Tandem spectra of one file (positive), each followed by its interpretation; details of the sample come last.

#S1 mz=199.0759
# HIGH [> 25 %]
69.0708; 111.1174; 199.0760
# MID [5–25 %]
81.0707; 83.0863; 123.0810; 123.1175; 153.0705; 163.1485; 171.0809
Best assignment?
Tentative composition C13H11O2+. RT 994 s.

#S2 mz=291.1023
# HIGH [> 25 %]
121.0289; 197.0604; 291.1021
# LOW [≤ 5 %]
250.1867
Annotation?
C19H15O3+; most likely C19H14O3 as [M+H]+. No structure assigned. RT 996 s.
Peaks: 121.0289 = C7H5O2+ | 197.0604 = C13H9O2+ loss of C6H6O | 291.1021 = C19H15O3+ (precursor)
Chance of each structure for C19H14O3 [M+H]+: (4-hydroxyphenyl)-(4-hydroxy-3-phenylphenyl)methanone, O=C(c1ccc(O)cc1)c1ccc(O)c(-c2ccccc2)c1 (15%) | (3-hydroxyphenyl)-(4-hydroxy-3-phenylphenyl)methanone, O=C(c1cccc(O)c1)c1ccc(O)c(-c2ccccc2)c1 (5%) | (4-hydroxyphenyl)-[4-(4-hydroxyphenyl)phenyl]methanone, O=C(c1ccc(O)cc1)c1ccc(-c2ccc(O)cc2)cc1 (4%) | not listed (76%)

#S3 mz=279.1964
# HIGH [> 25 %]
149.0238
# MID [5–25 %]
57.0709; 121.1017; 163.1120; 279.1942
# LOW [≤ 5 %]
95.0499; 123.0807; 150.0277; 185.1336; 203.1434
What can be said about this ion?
The ion is C17H27O3+. RT 1001 s.

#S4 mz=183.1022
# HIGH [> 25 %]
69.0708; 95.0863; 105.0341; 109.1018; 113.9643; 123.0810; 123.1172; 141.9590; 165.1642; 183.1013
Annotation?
C10H15O3+; most likely C10H14O3 as [M+H]+. No structure assigned. RT 1003 s.
Peaks: 69.0708 = C5H9+ | 95.0863 = C7H11+ loss of C3H4O3 | 105.0341 = C7H5O+ loss of C3H10O2 | 109.1018 = C8H13+ loss of C2H2O3 | 123.0810 = C8H11O+ loss of C2H4O2 | 183.1013 = C10H15O3+ (precursor)

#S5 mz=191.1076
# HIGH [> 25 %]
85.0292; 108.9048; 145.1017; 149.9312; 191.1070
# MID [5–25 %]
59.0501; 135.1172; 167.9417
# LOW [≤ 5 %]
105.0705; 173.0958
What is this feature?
The ion is C12H15O2+. RT 1004 s.

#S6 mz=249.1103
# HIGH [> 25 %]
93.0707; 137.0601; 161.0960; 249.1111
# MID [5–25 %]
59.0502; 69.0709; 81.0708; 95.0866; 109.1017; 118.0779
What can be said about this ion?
Tentative composition C12H18NaO4+. RT 1007 s.
Peaks: 59.0502 = C3H7O+ | 69.0709 = C5H9+ | 81.0708 = C6H9+ | 93.0707 = C7H9+ | 95.0866 = C7H11+ | 109.1017 = C8H13+ | 118.0779 = C9H10+• | 137.0601 = C8H9O2+ | 249.1111 = C12H18NaO4+ (precursor)

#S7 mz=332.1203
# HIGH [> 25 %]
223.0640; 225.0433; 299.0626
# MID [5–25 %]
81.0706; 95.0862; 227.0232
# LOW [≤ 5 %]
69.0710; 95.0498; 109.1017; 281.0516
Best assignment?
Reads as siloxane background ion. RT 1008 s.

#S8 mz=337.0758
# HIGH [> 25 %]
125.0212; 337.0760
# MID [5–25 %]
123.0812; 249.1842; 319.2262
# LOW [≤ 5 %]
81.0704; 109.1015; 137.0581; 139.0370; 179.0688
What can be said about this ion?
Small ions: 123.0812 C8H11O+, 109.1015 C8H13+, 81.0704 C6H9+. Formula: undetermined. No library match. RT 1008 s.

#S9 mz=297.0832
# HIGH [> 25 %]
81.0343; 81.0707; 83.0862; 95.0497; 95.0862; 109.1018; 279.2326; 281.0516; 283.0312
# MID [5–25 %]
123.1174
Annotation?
Small ions: 95.0862 C7H11+, 95.0497 C6H7O+, 83.0862 C6H11+, 81.0707 C6H9+, 81.0343 C5H5O+. Formula: undetermined. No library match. RT 1008 s.

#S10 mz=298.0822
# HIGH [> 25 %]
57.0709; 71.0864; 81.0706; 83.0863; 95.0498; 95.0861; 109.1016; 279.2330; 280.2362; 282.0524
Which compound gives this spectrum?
Small ions: 95.0861 C7H11+, 95.0498 C6H7O+, 83.0863 C6H11+, 81.0706 C6H9+, 71.0864 C5H11+, 57.0709 C4H9+. Formula: undetermined. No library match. RT 1015 s.

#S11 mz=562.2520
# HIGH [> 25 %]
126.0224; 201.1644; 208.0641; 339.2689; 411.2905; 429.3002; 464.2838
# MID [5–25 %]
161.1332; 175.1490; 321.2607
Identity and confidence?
Small ions: 161.1332 C12H17+. Formula: undetermined. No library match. RT 1033 s.

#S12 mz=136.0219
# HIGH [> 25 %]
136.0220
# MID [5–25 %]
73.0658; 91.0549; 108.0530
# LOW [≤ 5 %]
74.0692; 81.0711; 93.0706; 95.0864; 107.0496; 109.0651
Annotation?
Formula: undetermined. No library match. RT 1037 s.

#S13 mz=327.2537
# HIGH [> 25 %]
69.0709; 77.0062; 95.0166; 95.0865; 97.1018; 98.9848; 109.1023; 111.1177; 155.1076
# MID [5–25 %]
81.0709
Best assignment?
C19H35O4+; most likely C19H34O4 as [M+H]+. No structure assigned. RT 1040 s.
Peaks: 69.0709 = C5H9+ | 81.0709 = C6H9+ | 95.0865 = C7H11+ | 97.1018 = C7H13+ | 109.1023 = C8H13+ | 111.1177 = C8H15+ | 155.1076 = C9H15O2+

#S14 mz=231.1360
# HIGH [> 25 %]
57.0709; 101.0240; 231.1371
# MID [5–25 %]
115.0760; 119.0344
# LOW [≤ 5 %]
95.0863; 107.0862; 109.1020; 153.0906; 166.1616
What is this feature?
The ion is C13H20NaO2+. Another ion of the same compound would help confirm this. Much of the strong signal is not assigned to this ion. RT 1049 s.

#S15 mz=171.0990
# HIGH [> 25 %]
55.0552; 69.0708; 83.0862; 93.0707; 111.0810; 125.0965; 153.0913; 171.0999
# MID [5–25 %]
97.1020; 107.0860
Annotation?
Formula: undetermined. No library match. RT 1056 s.

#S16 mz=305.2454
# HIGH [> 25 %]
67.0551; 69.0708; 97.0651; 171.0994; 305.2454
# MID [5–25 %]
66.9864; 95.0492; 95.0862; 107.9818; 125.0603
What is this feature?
C18H34NaO2+; most likely C18H34O2 as [M+Na]+. No structure assigned. Another ion of the same compound would help confirm this. RT 1059 s.
Peaks: 67.0551 = C5H7+ | 69.0708 = C5H9+ | 95.0492 = C6H7O+ | 95.0862 = C7H11+ | 97.0651 = C6H9O+ | 305.2454 = C18H34NaO2+ (precursor)

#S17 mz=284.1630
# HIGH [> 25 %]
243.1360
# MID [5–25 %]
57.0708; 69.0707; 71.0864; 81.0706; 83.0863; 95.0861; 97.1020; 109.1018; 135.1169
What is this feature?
Formula candidates: C11H27NO5P+, score 0.55. Top candidate: [M+H]+ of C11H26NO5P. Assuming C11H27NO5P+: assigned ions: 243.1360 C9H24O5P+, 135.1169 C10H15+, 109.1018 C8H13+, 97.1020 C7H13+, 95.0861 C7H11+, 83.0863 C6H11+, 81.0706 C6H9+, 71.0864 C5H11+, 69.0707 C5H9+, 57.0708 C4H9+. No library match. RT 1065 s.

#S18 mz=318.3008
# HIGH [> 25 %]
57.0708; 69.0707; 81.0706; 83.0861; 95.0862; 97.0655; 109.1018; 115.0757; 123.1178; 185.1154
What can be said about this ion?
C18H40NO3+; most likely C18H36O3 as [M+NH4]+. No structure assigned. RT 1065 s.
Peaks: 57.0708 = C4H9+ | 69.0707 = C5H9+ | 81.0706 = C6H9+ | 83.0861 = C6H11+ | 95.0862 = C7H11+ | 97.0655 = C6H9O+ | 109.1018 = C8H13+ | 115.0757 = C6H11O2+ | 123.1178 = C9H15+

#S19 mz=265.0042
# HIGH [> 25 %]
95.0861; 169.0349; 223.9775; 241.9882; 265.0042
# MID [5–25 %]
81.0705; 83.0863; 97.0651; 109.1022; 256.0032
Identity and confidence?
Probably not a sample metabolite as such: iron adduct ion, FeC10H11NO4+. RT 1066 s.

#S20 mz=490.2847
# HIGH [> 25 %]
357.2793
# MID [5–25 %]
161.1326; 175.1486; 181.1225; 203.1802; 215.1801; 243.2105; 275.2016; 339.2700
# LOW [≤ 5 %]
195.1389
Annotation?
The ion is C24H44NO7S+. RT 1069 s.

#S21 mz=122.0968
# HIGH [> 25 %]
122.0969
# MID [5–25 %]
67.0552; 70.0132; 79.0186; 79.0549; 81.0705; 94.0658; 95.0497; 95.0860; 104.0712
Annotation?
Tentative composition C8H12N+. The call may need more than this one scan. RT 1071 s.

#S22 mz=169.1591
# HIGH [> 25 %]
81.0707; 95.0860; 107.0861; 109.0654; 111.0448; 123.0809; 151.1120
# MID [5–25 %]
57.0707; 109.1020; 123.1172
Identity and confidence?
C11H21O+; most likely C11H20O as [M+H]+. No structure assigned. RT 1085 s.

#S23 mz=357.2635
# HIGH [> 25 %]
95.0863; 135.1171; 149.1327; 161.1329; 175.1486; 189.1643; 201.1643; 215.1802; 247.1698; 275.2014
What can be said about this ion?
Tentative composition C20H37O5+. RT 1088 s.
Peaks: 95.0863 = C7H11+ | 135.1171 = C10H15+ | 149.1327 = C11H17+ | 161.1329 = C12H17+ | 175.1486 = C13H19+ | 189.1643 = C14H21+ | 275.2014 = C18H27O2+ loss of C2H10O3

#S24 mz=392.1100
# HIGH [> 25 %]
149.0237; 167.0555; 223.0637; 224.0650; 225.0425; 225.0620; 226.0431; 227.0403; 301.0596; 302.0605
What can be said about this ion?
Formula: undetermined. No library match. RT 1091 s.

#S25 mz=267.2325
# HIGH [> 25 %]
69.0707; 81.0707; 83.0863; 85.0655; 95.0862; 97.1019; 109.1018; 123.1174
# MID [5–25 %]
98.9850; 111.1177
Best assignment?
C17H31O2+; most likely C17H30O2 as [M+H]+. No structure assigned. RT 1097 s.
Peaks: 69.0707 = C5H9+ | 81.0707 = C6H9+ | 83.0863 = C6H11+ | 85.0655 = C5H9O+ | 95.0862 = C7H11+ | 97.1019 = C7H13+ | 109.1018 = C8H13+ | 111.1177 = C8H15+ | 123.1174 = C9H15+

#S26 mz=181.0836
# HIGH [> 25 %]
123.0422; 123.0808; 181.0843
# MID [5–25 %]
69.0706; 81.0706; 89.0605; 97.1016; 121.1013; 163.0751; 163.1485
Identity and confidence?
Small ions: 97.1016 C7H13+, 89.0605 C4H9O2+, 81.0706 C6H9+, 69.0706 C5H9+. Formula: undetermined. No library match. RT 1100 s.

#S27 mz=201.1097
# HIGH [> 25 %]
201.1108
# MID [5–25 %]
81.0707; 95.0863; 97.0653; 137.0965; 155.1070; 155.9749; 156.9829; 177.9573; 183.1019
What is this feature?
Formula: undetermined. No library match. RT 1101 s.

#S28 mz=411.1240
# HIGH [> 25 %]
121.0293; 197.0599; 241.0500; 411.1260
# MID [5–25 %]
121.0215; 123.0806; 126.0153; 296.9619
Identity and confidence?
Formula candidates: C26H19O5+, score 0.72. Assuming C26H19O5+: main product ions: 241.0500 C14H9O4+, 197.0599 C13H9O2+, 121.0293 C7H5O2+. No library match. RT 1104 s.

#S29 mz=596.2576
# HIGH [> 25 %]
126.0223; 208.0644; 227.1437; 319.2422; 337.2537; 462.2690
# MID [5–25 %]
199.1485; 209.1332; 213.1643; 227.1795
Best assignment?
[M+H]+ of C26H45NO10S2; a weak lead is 3-Sulfocholyltaurine, CC(CCC(=O)NCCS(=O)(=O)O)C1CCC2C3C(O)CC4CC(OS(=O)(=O)O)CCC4(C)C3CC(O)C12C or something close to it. Likely class: Steroids and steroid derivatives. RT 1118 s.
Peaks: 126.0223 = C2H8NO3S+ | 199.1485 = C15H19+ | 208.0644 = C7H14NO4S+ | 209.1332 = C16H17+ | 213.1643 = C16H21+ | 227.1437 = C16H19O+ | 337.2537 = C24H33O+
Chance of each structure for C26H45NO10S2 [M+H]+: 3-Sulfocholyltaurine, CC(CCC(=O)NCCS(=O)(=O)O)C1CCC2C3C(O)CC4CC(OS(=O)(=O)O)CCC4(C)C3CC(O)C12C (26%) | CC(CCC(=O)NCCS(=O)(=O)O)C1CCC2C3C(OS(=O)(=O)O)CC4CC(O)CCC4(C)C3CC(O)C12C (5%) | CC(CCC(=O)NCCS(=O)(=O)O)C1CCC2C3C(O)CC4CC(O)CCC4(C)C3CC(OS(=O)(=O)O)C12C (in silico) (4%) | CC(CCC(=O)NCCS(=O)(=O)O)C1CCC2C3C(OS(=O)(=O)O)C(O)C4CC(O)CCC4(C)C3CCC12C (3%) | not listed (62%)

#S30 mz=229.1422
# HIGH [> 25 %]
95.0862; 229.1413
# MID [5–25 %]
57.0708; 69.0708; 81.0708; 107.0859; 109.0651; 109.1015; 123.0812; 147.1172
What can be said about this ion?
Small ions: 123.0812 C8H11O+, 109.1015 C8H13+, 107.0859 C8H11+, 95.0862 C7H11+, 57.0708 C4H9+. Formula: undetermined. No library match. RT 1124 s.

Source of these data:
Source given for the study: C57BL/6
MS platform: Q-Exactive
Study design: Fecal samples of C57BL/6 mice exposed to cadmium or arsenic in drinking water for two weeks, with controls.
This injection: method: nanoLC Q-Exactive positive DDA
Title: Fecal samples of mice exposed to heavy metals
